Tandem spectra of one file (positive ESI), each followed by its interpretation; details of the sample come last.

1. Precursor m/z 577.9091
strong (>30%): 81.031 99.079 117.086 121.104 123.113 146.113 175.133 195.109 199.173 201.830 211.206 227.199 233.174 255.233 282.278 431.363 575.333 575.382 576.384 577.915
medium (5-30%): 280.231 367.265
Unassigned. RT 542 s.

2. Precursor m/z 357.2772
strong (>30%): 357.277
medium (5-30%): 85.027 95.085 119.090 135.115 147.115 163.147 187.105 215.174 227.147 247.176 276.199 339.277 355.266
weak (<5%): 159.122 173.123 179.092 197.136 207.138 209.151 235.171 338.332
The ion is C24H37O2+. A better scan would help confirm this. RT 534 s.

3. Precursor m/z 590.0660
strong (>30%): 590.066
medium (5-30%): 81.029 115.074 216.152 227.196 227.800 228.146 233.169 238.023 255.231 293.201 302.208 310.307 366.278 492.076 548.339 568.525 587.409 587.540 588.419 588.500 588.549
Likely inorganic or metal-containing ion. A better scan would help confirm this. RT 540 s.

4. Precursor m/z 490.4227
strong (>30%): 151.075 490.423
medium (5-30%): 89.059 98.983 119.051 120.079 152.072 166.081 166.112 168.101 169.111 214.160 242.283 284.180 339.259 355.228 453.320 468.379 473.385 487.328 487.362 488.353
Likely formula C31H55NO3 ([M+H]+, ion C31H56NO3+). A better scan would help confirm this. RT 539 s.
Assigned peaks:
  490.423: C31H56NO3+ precursor
  242.283: C16H36N+
  168.101: C9H14NO2+
  151.075: C9H11O2+
  120.079: C8H10N+

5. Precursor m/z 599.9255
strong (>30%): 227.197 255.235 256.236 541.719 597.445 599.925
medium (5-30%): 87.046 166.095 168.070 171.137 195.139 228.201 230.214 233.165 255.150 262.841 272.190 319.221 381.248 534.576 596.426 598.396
Small ions: 171.137 C10H19O2+, 166.095 C8H12N3O+. RT 540 s.

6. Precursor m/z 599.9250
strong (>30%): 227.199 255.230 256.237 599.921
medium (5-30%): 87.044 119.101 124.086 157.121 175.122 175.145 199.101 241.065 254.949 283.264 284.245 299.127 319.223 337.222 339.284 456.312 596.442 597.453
Small ions: 157.121 C9H17O2+, 87.044 C4H7O2+. RT 541 s.

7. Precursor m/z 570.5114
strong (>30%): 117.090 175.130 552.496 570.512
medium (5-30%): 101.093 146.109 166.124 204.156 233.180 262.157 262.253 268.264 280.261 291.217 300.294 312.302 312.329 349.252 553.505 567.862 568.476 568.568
The ion is C34H68NO5+. A better scan would help confirm this. RT 535 s.
Assigned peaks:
  552.496: C34H66NO4+ (H2O lost)
  291.217: C18H29NO2+•
  280.261: C18H34NO+
  175.130: C9H19O3+
  117.090: C6H13O2+

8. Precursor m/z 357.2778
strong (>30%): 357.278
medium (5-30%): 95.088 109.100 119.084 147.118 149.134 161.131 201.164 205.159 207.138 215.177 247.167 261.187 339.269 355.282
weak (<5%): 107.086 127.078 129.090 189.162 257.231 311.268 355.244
Losses from the precursor: CH2O2 to 311.268. Small ions: 161.131 C12H17+, 129.090 C7H13O2+, 119.084 C9H11+, 109.100 C8H13+. RT 535 s.

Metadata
Organism or sample type: Homo sapiens
Acquired on: maXis impact HD
Method: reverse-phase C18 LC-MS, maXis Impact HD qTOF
Material: stool (fecal swab)
Extract: 90% ethanol-water
Title: American Gut Phase 1 - Metabolomics
MassIVE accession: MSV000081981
